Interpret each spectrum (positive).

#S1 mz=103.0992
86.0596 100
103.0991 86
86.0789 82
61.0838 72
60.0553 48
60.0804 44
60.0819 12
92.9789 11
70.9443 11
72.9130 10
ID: No confident match or formula. The spectrum may be mixed. Retention time: 4.1 min. CE 35.

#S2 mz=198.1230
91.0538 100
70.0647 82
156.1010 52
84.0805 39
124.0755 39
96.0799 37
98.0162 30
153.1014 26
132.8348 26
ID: Ion formula probably C9H16N3O2+. (p = 0.80). Retention time: 4.1 min. CE 35.
Peak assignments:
  70.0647 = C4H8N+
  84.0805 = C5H10N+
  91.0538 = C7H7+
  96.0799 = C6H10N+
  124.0755 = C7H10NO+ (C2H6N2O lost)
  153.1014 = C8H13N2O+ (CH3NO lost)
  156.1010 = C8H14NO2+ (CH2N2 lost)

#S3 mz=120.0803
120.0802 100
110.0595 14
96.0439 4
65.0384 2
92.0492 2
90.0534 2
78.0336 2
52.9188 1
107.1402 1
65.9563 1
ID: The ion is C8H10N+. Retention time: 4.1 min. CE 35.

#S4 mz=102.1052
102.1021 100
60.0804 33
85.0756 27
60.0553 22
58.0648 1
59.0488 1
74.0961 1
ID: Unassigned. The spectrum may be mixed. Retention time: 4.1 min. CE 35.

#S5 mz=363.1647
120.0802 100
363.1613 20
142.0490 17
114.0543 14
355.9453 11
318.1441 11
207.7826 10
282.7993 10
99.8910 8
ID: Ion formula probably C17H23N4O5+. (p = 0.56). Retention time: 4.1 min. CE 35.
Peak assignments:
  114.0543 = C5H8NO2+
  120.0802 = C8H10N+
  142.0490 = C6H8NO3+
  318.1441 = C16H20N3O4+ (CH3NO lost)
  363.1613 = C17H23N4O5+ (precursor)

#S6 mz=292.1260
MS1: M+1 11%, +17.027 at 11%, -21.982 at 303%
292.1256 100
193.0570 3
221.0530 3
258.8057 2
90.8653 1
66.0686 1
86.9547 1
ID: Ion formula probably C12H19N3NaO4+. (p = 0.65). Retention time: 4.1 min. CE 35.
Peak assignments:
  193.0570 = C7H10N2NaO3+ (C5H9NO lost)
  221.0530 = C8H10N2NaO4+ (C4H9N lost)
  292.1256 = C12H19N3NaO4+ (precursor)

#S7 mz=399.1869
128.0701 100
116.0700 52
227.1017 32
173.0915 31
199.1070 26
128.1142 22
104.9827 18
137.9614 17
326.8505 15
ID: C17H27N4O7+; most likely C17H26N4O7 as [M+H]+. No structure assigned. Likely class: Polypeptides. (p = 0.80). Retention time: 4.1 min. CE 35.
Peak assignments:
  116.0700 = C5H10NO2+
  128.0701 = C6H10NO2+
  173.0915 = C7H13N2O3+
  199.1070 = C9H15N2O3+
  227.1017 = C10H15N2O4+

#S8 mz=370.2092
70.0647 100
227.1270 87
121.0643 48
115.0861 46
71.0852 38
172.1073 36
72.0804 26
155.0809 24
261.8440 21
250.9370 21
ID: No confident match or formula. The spectrum may be mixed. Retention time: 4.1 min. CE 35.

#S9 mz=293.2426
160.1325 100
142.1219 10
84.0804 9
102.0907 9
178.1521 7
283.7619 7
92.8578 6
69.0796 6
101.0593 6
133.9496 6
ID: Likely Edetol, CC(O)CN(CCN(CC(C)O)CC(C)O)CC(C)O (C14H32N2O4, [M+H]+). Likely class: Organonitrogen compounds. (p = 0.90) The spectrum may be mixed. Retention time: 4.2 min. CE 35.
Peak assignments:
  84.0804 = C5H10N+
  101.0593 = C5H9O2+
  102.0907 = C5H12NO+
  142.1219 = C8H16NO+
  160.1325 = C8H18NO2+ (*CCN(CC(C)O)CC(C)O)
Candidates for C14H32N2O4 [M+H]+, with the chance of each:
  Edetol, CC(O)CN(CCN(CC(C)O)CC(C)O)CC(C)O: 0.90
  not listed: 0.10

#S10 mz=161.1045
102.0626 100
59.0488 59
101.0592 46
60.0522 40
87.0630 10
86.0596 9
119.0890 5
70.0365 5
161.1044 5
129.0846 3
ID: No confident match or formula. The spectrum may be mixed. Retention time: 4.2 min. CE 35.

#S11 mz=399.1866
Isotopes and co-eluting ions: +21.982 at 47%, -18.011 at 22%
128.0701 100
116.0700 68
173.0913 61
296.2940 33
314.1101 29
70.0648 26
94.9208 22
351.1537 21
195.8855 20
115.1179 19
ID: C17H27N4O7+; most likely C17H26N4O7 as [M+H]+. No structure assigned. Likely class: Polypeptides. This scan alone may not settle the call. (p = 0.77). Retention time: 4.2 min. CE 35.
Peak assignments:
  70.0648 = C4H8N+
  116.0700 = C5H10NO2+
  128.0701 = C6H10NO2+
  173.0913 = C7H13N2O3+
  314.1101 = C13H18N2O7+•

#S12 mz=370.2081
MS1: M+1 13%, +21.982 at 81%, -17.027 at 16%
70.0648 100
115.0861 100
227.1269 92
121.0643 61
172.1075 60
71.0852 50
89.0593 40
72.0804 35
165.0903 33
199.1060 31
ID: Not annotated. Retention time: 4.2 min. CE 35.

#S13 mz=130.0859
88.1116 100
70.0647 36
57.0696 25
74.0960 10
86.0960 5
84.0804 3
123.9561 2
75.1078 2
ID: The ion is C6H12NO2+. This scan alone may not settle the call. The spectrum may be mixed. Retention time: 4.2 min. CE 35.

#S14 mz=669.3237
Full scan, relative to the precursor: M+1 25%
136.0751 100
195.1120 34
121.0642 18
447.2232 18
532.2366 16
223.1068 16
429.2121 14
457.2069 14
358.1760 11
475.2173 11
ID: Ion formula probably C33H45N6O9+. (p = 0.61). Retention time: 4.2 min. CE 35.
Peak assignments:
  121.0642 = C8H9O+
  136.0751 = C8H10NO+
  195.1120 = C10H15N2O2+
  223.1068 = C11H15N2O3+
  429.2121 = C22H29N4O5+
  457.2069 = C23H29N4O6+
  475.2173 = C23H31N4O7+
  532.2366 = C25H34N5O8+
Candidates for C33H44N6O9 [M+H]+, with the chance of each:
  CC(C)CC(NC(=O)C1CCC(=O)N1)C(=O)NC(CO)C(=O)NC(Cc1ccc(O)cc1)C(=O)NCC(=O)NCCc1ccc(O)cc1 (in silico): 0.15
  not listed: 0.85

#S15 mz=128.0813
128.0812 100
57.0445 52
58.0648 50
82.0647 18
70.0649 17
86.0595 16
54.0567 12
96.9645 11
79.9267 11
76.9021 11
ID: Ion formula probably C5H10N3O+. (p = 0.89). Retention time: 4.2 min. CE 35.
Peak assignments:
  57.0445 = C2H5N2+ (C3H5NO lost)
  58.0648 = C3H8N+ (C2H2N2O lost)
  70.0649 = C4H8N+ (CH2N2O lost)
  86.0595 = C4H8NO+ (CH2N2 lost)
  128.0812 = C5H10N3O+ (precursor)

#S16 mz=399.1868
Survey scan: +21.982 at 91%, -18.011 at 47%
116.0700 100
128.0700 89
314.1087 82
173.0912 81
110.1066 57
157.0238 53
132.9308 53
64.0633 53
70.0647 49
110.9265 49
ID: C17H27N4O7+; most likely C17H26N4O7 as [M+H]+. No structure assigned. This scan alone may not settle the call. (p = 0.77). Retention time: 4.2 min. CE 35.
Peak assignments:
  70.0647 = C4H8N+
  116.0700 = C5H10NO2+
  128.0700 = C6H10NO2+
  157.0238 = C5H5N2O4+
  173.0912 = C7H13N2O3+
  314.1087 = C13H18N2O7+•

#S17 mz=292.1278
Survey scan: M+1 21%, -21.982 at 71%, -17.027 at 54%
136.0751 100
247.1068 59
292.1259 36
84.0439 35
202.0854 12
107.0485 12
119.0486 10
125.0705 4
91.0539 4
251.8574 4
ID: Ion formula probably C14H18N3O4+. Likely class: Carboxylic acids and derivatives. (p = 0.76). Retention time: 4.3 min. CE 35.
Peak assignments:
  84.0439 = C4H6NO+
  107.0485 = C7H7O+
  119.0486 = C8H7O+
  136.0751 = C8H10NO+
  202.0854 = C12H12NO2+ (C2H6N2O2 lost)
  247.1068 = C13H15N2O3+ (CH3NO lost)
  292.1259 = C14H18N3O4+ (precursor)

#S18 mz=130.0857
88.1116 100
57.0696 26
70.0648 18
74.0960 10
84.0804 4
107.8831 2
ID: C6H12NO2+; most likely C6H11NO2 as [M+H]+. No structure assigned. The spectrum may be mixed. Retention time: 4.3 min. CE 35.

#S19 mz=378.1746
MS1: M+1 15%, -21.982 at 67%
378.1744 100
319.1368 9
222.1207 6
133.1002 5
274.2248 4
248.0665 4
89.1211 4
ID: Ion formula probably C16H28NO9+. This scan alone may not settle the call. (p = 0.74). Retention time: 4.3 min. CE 35.
Peak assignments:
  133.1002 = C10H13+
  248.0665 = C13H12O5+•
  319.1368 = C14H23O8+ (C2H5NO lost)
  378.1744 = C16H28NO9+ (precursor)

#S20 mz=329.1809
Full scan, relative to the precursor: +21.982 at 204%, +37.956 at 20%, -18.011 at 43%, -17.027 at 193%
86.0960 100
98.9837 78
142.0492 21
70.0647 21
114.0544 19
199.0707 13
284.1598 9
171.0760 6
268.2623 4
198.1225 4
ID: Ion formula probably C14H25N4O5+. Another ion of the same compound would help confirm this. (p = 0.85). Retention time: 4.3 min. CE 35.
Peak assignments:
  70.0647 = C4H8N+
  86.0960 = C5H12N+
  114.0544 = C5H8NO2+
  142.0492 = C6H8NO3+
  171.0760 = C7H11N2O3+
  199.0707 = C8H11N2O4+
  284.1598 = C13H22N3O4+ (CH3NO lost)

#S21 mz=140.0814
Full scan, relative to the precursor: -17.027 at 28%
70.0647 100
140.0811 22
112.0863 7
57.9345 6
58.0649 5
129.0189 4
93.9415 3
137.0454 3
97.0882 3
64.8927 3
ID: The ion is C6H10N3O+. This scan alone may not settle the call. (p = 0.96). Retention time: 4.3 min. CE 35.
Peak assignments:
  58.0649 = C3H8N+ (C3H2N2O lost)
  70.0647 = C4H8N+ (C2H2N2O lost)
  112.0863 = C5H10N3+ (CO lost)
  140.0811 = C6H10N3O+ (precursor)

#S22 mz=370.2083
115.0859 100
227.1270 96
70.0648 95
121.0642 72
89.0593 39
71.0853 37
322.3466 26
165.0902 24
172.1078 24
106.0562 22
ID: Unknown. The spectrum may be mixed. Retention time: 4.3 min. CE 35.

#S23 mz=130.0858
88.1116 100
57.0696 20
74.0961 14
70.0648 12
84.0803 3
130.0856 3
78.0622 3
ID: The ion is C6H12NO2+. Retention time: 4.3 min. CE 35.

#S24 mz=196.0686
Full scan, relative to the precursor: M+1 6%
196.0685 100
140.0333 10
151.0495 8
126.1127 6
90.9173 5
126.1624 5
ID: The ion is C6H11N3NaO3+. Another ion of the same compound would help confirm this. Retention time: 4.3 min. CE 35.

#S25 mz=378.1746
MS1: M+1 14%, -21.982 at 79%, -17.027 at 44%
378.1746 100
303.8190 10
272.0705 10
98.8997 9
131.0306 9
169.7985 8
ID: Ion formula probably C16H28NO9+. This scan alone may not settle the call. Retention time: 4.3 min. CE 35.

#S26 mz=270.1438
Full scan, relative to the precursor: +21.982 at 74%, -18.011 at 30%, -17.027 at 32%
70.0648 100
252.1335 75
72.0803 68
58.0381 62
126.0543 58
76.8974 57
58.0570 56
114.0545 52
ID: Ion formula probably C12H20N3O4+. This scan alone may not settle the call. (p = 0.82). Retention time: 4.3 min. CE 35.
Peak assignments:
  70.0648 = C4H8N+
  72.0803 = C4H10N+
  114.0545 = C5H8NO2+
  126.0543 = C6H8NO2+
  252.1335 = C12H18N3O3+ (H2O lost)

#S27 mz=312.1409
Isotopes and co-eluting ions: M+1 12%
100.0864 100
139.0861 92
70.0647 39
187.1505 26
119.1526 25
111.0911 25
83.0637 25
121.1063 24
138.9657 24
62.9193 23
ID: No confident match or formula. Retention time: 4.3 min. CE 35.

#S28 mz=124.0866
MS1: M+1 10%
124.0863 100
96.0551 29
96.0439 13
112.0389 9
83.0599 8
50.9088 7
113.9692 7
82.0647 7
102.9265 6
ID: C6H10N3+; most likely C6H9N3 as [M+H]+. No structure assigned. This scan alone may not settle the call. (p = 0.73). Retention time: 4.4 min. CE 35.
Peak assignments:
  82.0647 = C5H8N+ (CH2N2 lost)
  83.0599 = C4H7N2+ (C2H3N lost)
  96.0551 = C4H6N3+ (C2H4 lost)
  124.0863 = C6H10N3+ (precursor)
Candidates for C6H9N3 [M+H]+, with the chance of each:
  3,3'-Iminobispropanenitrile, N#CCCNCCC#N: 0.32
  2,5-dimethylpyrimidin-4-amine, Cc1ncc(C)c(N)n1: 0.07
  1,2,3,4-tetrahydroimidazo[1,5-a]pyrimidine, c1ncn2c1NCCC2: 0.06
  not listed: 0.55

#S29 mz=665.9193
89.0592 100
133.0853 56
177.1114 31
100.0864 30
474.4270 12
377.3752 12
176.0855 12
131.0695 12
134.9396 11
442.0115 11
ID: No annotation. The spectrum may be mixed. Retention time: 4.4 min. CE 35.

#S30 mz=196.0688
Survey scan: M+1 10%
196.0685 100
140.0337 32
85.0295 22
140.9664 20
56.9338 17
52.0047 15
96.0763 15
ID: Ion formula probably C6H11N3NaO3+. Another ion of the same compound would help confirm this. Retention time: 4.4 min. CE 35.

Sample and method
Organism: Homo sapiens
Acquired on: Obitrap ID-X Tribrid
This injection: time: 834 days post-mortem; clinical group: deceased body donor; material: tibial bone; decomposition stage: Skeletonised; method: HILIC, positive ESI, metabolomics
Data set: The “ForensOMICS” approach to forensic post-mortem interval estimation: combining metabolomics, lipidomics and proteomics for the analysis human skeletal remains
